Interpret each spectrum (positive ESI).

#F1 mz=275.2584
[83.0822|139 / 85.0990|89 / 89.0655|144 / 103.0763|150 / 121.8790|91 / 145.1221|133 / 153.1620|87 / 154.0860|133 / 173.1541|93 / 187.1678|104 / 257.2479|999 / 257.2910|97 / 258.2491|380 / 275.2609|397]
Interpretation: Neutral losses: H2O to 257.2479. Ion formula probably C16H35O3+. Confidence 0.69. It comes off at 7.9 min.
Possible structures for C16H34O3 [M+H]+ (probability): 6-(1-hydroxypentyl)undecane-5,7-diol, CCCCC(O)C(C(O)CCCC)C(O)CCCC 9% | 1-(2-hydroxyoctoxy)octan-2-ol, CCCCCCC(O)COCC(O)CCCCCC 6% | none of these 85%

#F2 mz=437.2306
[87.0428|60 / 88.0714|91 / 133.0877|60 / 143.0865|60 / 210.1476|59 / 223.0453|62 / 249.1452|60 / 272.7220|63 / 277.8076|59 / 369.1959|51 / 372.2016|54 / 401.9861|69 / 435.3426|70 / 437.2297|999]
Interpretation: Fragments with one fitting formula: 143.0865 C11H11+, 87.0428 C4H7O2+. It comes off at 7.9 min.

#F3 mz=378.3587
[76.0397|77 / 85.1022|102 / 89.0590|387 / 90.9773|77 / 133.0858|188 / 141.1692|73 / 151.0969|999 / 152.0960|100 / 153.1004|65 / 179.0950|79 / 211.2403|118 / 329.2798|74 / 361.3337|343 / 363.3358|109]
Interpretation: Neutral losses: NH3 to 361.3337. [M+NH4]+ of C21H44O4; a weak lead is 2-[2-(2-pentadecoxyethoxy)ethoxy]ethanol, CCCCCCCCCCCCCCCOCCOCCOCCO or something close to it. Confidence 0.55. It comes off at 7.9 min.
Possible structures for C21H44O4 [M+NH4]+ (probability): 2-[2-(2-pentadecoxyethoxy)ethoxy]ethanol, CCCCCCCCCCCCCCCOCCOCCOCCO 55% | none of these 45%

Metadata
Sample origin: Homo sapiens
Acquired on: maXis
This injection: material: skin swab, Armpit; method: C18 positive ESI, maXis Q-TOF; time: week 9; treatment: personal products resumed; clinical group: healthy
Data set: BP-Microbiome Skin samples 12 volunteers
